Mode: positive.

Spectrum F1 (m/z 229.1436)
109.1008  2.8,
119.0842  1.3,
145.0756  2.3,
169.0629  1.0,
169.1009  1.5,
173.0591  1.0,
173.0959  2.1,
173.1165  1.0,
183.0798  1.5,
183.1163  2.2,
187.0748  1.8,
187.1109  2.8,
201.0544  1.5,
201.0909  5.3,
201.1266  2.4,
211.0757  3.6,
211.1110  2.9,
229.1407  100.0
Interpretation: Small ions: 173.1165 C9H17O3+, 145.0756 C9H9N2+, 109.1008 C8H13+. It comes off at 5.9 min.

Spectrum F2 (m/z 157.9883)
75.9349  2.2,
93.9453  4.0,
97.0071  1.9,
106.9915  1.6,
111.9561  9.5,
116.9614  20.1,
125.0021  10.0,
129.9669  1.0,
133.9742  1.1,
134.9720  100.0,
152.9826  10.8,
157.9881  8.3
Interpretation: Likely inorganic or metal-containing ion. It comes off at 6.1 min.

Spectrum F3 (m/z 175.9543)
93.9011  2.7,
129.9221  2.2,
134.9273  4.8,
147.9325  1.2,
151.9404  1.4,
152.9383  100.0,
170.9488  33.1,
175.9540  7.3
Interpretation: Likely inorganic or metal-containing ion. It comes off at 6.3 min.

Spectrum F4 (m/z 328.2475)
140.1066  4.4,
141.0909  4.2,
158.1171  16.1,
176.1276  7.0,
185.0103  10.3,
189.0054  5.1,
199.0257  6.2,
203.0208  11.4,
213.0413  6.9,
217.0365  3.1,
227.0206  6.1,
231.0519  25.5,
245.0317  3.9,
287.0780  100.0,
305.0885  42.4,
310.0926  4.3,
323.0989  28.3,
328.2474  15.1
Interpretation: The ion is C18H34NO4+. A better scan would help confirm this. Some main peaks are unassigned, so the spectrum may be mixed. It comes off at 6.7 min.

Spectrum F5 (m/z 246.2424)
106.0857  0.7 C4H12NO2+,
173.0049  0.7,
228.2313  1.7 C14H30NO+ (loss of H2O),
241.1037  0.6,
246.2417  100.0 C14H32NO2+ precursor
Interpretation: The ion is C14H32NO2+. It comes off at 6.2 min.
Possible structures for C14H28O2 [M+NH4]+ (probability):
- Myristic acid, CCCCCCCCCCCCCC(=O)O 30%
- something else 70%

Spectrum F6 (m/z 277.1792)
97.0644  2.4 C6H9O+,
109.0644  6.1 C7H9O+,
111.0800  2.0,
121.0645  1.7,
121.1008  4.5 C9H13+,
123.0801  15.1 C8H11O+,
131.0852  1.5,
139.1115  2.6 C9H15O+,
149.0958  2.5 C10H13O+,
157.1009  1.0,
161.1323  1.0,
167.1063  4.4 C10H15O2+,
173.1320  2.3 C13H17+,
203.1423  1.3,
213.1633  13.0 C16H21+ (loss of CH2O2 + H2O),
231.1738  54.1 C16H23O+ (loss of CH2O2),
259.1688  4.9 C17H23O2+ (loss of H2O),
277.1790  100.0 C17H25O3+ precursor
Interpretation: [M+H]+ of C17H24O3; best candidate, uncertain: 13-Keto-8(14)-Podocarpen-18-oic acid, CC1(C(=O)O)CCCC2(C)C3CCC(=O)C=C3CCC12. It comes off at 6.9 min.
Possible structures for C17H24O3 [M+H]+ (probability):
- 13-Keto-8(14)-Podocarpen-18-oic acid, CC1(C(=O)O)CCCC2(C)C3CCC(=O)C=C3CCC12 59%
- CC1(C(=O)O)CCC2C(CCC3=CC(=O)CCC32C)C1 4%
- CC(C)=C1CC(C)(C(=O)O)C23CCCC12CC(=O)CC3 3%
- something else 34%

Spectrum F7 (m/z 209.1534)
93.0693  17.8 C7H9+,
100.1117  23.2,
107.0854  14.0 C8H11+,
109.1008  17.5 C8H13+,
133.1008  11.4 C10H13+ (loss of C3H8O2),
135.0802  29.9 C9H11O+ (loss of C4H10O),
139.0860  12.6,
149.0952  14.6 C10H13O+ (loss of C3H8O),
149.1320  50.3 C11H17+ (loss of C2H4O2),
151.1111  34.1 C10H15O+ (loss of C3H6O),
153.0907  42.3 C9H13O2+ (loss of C4H8),
163.1115  16.6 C11H15O+ (loss of C2H6O),
163.1473  10.9 C12H19+ (loss of CH2O2),
167.1424  11.1 C11H19O+ (loss of C2H2O),
173.1320  12.8 C13H17+ (loss of 2 H2O),
191.1061  19.2,
191.1422  54.0 C13H19O+ (loss of H2O),
209.1526  100.0 C13H21O2+ precursor
Interpretation: Likely formula C13H20O2 ([M+H]+, ion C13H21O2+). It comes off at 5.9 min.
Possible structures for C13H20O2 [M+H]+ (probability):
- CC(=O)C=CC12OC1(C)CCCC2(C)C 7%
- CC1=CC(=O)CC(C)(C)C1=CCC(C)O 4%
- something else 89%

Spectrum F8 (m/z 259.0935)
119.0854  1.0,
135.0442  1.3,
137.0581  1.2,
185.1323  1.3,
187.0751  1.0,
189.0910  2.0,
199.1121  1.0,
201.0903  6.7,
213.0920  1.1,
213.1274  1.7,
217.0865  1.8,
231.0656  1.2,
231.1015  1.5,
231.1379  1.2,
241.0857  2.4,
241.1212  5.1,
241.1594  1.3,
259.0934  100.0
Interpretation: Tentative composition C13H16NaO4+. It comes off at 7.0 min.

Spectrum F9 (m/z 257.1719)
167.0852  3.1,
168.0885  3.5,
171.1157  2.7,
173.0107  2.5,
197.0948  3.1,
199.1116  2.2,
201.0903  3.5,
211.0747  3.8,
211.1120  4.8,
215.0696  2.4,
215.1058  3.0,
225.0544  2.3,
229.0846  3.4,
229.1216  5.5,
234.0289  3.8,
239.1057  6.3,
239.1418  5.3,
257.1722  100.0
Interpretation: The ion is C12H26NaO4+. Another ion of the same compound would help confirm this. It comes off at 6.8 min.

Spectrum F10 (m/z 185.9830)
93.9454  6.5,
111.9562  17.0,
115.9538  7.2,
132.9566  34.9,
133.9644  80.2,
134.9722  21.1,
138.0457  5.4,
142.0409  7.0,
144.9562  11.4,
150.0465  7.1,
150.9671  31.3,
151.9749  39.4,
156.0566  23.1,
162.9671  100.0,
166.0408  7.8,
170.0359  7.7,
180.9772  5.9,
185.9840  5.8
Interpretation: Likely inorganic or metal-containing ion. It comes off at 6.5 min.

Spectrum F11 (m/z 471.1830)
109.9486  2.3,
121.0417  2.2,
153.0532  2.2,
164.8444  2.4,
180.0402  2.6,
193.0821  2.5,
195.0624  24.9 C8H12NaO4+,
199.1965  2.5,
209.0790  4.3,
213.0725  17.7 C8H14NaO5+,
224.7555  2.6,
272.8316  2.3,
281.0991  77.4 C12H18NaO6+,
299.1100  56.8 C12H20NaO7+,
367.1355  44.3 C16H24NaO8+,
385.1457  39.9 C16H26NaO9+ (loss of C4H6O2),
397.1825  4.2 C18H30NaO8+ (loss of C2H2O3),
471.1801  100.0 C20H32NaO11+ precursor
Interpretation: [M+Na]+ of C20H32O11, probably CC(O)CC(=O)OC(C)CC(=O)OC(C)CC(=O)OC(C)CC(=O)OC(C)CC(=O)O. It comes off at 6.3 min.
Possible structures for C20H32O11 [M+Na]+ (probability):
- CC(O)CC(=O)OC(C)CC(=O)OC(C)CC(=O)OC(C)CC(=O)OC(C)CC(=O)O 78%
- something else 22%

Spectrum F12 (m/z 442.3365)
57.0339  4.2 C3H5O+,
59.0465  7.4,
59.0495  52.0 C3H7O+,
73.0283  2.8,
87.0436  4.5 C4H7O2+,
99.0799  3.3,
101.0958  2.7,
115.0748  6.7 C6H11O2+,
117.0905  100.0 C6H13O2+,
123.0796  1.9,
135.1009  5.0 C6H15O3+,
175.1324  28.8 C9H19O3+,
183.1587  1.7,
229.0842  2.4,
233.1733  9.3 C12H25O4+,
251.1830  3.3,
255.0033  1.8,
292.8516  1.7
Interpretation: [M+NH4]+ of C21H44O8; best candidate, uncertain: PPG (7), CC(O)COC(C)COC(C)COC(C)COC(C)COC(C)COC(C)CO. It comes off at 6.4 min.
Possible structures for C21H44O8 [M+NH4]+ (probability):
- PPG (7), CC(O)COC(C)COC(C)COC(C)COC(C)COC(C)COC(C)CO 50%
- CC(O)COCC(C)OCC(C)OCC(C)OCC(C)OCC(C)OCC(C)O 6%
- something else 44%

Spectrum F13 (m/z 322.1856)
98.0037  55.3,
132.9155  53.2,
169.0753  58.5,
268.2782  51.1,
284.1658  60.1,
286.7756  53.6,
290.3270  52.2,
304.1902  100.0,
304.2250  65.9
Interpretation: Tentative composition C14H28NO7+. A better scan would help confirm this. It comes off at 6.1 min.

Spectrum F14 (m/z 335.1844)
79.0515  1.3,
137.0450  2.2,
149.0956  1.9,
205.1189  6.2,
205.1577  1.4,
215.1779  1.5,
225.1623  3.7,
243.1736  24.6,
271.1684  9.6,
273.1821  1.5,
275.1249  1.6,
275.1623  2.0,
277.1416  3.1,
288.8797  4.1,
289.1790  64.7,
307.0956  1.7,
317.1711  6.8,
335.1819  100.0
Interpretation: Losses from the precursor: CH2O2 to 289.1790, CH2O2 + H2O to 271.1684. Tentative formulas, best first: C19H27O5+ (score 0.94, explains 59%). If right, neutral C19H26O5, [M+H]+. Under C19H27O5+: fragment formulas: 289.1790 C18H25O3+, 277.1416 C16H21O4+, 271.1684 C18H23O2+, 243.1736 C17H23O+, 225.1623 C17H21+. It comes off at 6.7 min.

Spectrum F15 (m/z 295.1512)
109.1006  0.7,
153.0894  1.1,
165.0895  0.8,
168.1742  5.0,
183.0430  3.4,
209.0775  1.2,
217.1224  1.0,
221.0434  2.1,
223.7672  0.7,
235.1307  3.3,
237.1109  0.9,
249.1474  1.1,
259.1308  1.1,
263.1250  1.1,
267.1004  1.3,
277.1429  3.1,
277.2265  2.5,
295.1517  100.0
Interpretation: Tentative composition C14H24NaO5+. A better scan would help confirm this. It comes off at 5.8 min.

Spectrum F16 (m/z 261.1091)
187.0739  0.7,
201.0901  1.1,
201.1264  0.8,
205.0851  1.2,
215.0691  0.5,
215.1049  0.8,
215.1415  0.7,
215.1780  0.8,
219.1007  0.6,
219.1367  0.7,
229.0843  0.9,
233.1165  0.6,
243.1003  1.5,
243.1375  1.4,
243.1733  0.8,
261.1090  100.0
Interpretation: Tentative composition C13H18NaO4+. A better scan would help confirm this. It comes off at 6.5 min.

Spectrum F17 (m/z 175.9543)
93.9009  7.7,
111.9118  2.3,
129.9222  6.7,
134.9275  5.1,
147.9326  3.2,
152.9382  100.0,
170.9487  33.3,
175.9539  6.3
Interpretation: Likely inorganic or metal-containing ion. It comes off at 6.9 min.

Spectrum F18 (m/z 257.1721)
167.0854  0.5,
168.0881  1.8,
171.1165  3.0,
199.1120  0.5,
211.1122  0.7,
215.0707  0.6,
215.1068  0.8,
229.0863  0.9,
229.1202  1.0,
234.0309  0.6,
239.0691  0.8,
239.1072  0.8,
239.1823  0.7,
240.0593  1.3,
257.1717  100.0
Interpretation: Tentative composition C17H22NO+. The selected precursor is its M+1 isotope peak. It comes off at 6.3 min.

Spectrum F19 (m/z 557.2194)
126.0208  1.4,
152.8476  1.0,
195.0625  21.3 C8H12NaO4+,
213.0728  14.5 C8H14NaO5+,
281.0990  83.8 C12H18NaO6+,
299.1095  58.5 C12H20NaO7+,
367.1355  79.8 C16H24NaO8+,
385.1462  45.3 C16H26NaO9+,
404.2808  1.9,
453.1719  37.4 C20H30NaO10+,
471.1829  29.4 C20H32NaO11+ (loss of C4H6O2),
519.1844  1.1,
521.2003  8.3,
539.2087  6.1 C24H36NaO12+ (loss of H2O),
557.2188  100.0 C24H38NaO13+ precursor
Interpretation: [M+Na]+ of C24H38O13, probably CC(O)CC(=O)OC(C)CC(=O)OC(C)CC(=O)OC(C)CC(=O)OC(C)CC(=O)OC(C)CC(=O)O. It comes off at 7.0 min.
Possible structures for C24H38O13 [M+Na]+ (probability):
- CC(O)CC(=O)OC(C)CC(=O)OC(C)CC(=O)OC(C)CC(=O)OC(C)CC(=O)OC(C)CC(=O)O 79%
- something else 21%

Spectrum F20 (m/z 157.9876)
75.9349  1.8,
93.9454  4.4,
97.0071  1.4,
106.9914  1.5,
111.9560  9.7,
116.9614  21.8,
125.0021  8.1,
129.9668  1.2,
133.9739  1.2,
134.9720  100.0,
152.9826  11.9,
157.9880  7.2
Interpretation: Likely inorganic or metal-containing ion. It comes off at 6.5 min.

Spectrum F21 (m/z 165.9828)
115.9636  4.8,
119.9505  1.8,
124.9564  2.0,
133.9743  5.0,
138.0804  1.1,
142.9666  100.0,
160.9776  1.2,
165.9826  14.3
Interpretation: Likely inorganic or metal-containing ion. It comes off at 6.2 min.

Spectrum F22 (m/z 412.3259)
59.0468  17.0,
59.0499  44.2 C3H7O+,
115.0748  10.8 C6H11O2+,
117.0904  100.0 C6H13O2+,
145.1912  4.8,
175.1320  31.7 C9H19O3+,
202.7965  4.5,
210.8526  4.4,
216.8366  4.2,
233.1746  10.2,
247.7554  5.6,
251.9637  4.3,
267.7363  4.4,
285.1843  6.2,
331.1903  7.4,
339.0280  4.2,
345.9598  4.1,
367.2672  10.1 C18H39O7+ (loss of C2H7N)
Interpretation: Likely formula C20H42O7 ([M+NH4]+, ion C20H46NO7+). Class: Organooxygen compounds. A better scan would help confirm this. It comes off at 5.8 min.
Possible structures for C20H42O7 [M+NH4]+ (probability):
- CCOC(C)COC(C)COC(C)COC(C)COC(C)COC(C)CO 35%
- CCOCC(C)OCC(C)OCC(C)OCC(C)OCC(C)OCC(C)O 22%
- something else 43%

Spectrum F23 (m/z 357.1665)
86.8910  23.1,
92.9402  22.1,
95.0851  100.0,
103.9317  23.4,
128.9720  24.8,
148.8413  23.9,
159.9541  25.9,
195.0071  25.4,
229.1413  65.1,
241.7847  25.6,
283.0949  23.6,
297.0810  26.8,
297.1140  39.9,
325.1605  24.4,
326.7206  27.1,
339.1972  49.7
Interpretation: Tentative composition C19H26NaO5+. Another ion of the same compound would help confirm this. It comes off at 6.3 min.

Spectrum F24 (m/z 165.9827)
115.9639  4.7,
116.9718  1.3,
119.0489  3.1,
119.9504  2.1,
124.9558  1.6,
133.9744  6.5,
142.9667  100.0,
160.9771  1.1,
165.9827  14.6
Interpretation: Likely inorganic or metal-containing ion. It comes off at 6.8 min.

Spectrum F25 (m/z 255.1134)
72.0439  2.1 C3H6NO+,
88.0210  2.0 C3H6NS+,
100.0753  29.7 C5H10NO+,
116.0524  27.3 C5H10NS+,
219.1386  0.6,
227.0690  1.7,
227.1038  0.9,
237.0556  0.8,
237.1496  0.7,
255.1139  100.0 C10H20N2NaO2S+ precursor
Interpretation: [M+Na]+ of C10H20N2O2S; best candidate, uncertain: diethylcarbamothioyl N,N-diethylcarbamate, CCN(CC)C(=O)OC(=S)N(CC)CC. It comes off at 6.4 min.

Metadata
Source given for the study: environmental samples
Mass spectrometer: LTQ Orbitrap Elite
Material: sea spray aerosol on filter
Title: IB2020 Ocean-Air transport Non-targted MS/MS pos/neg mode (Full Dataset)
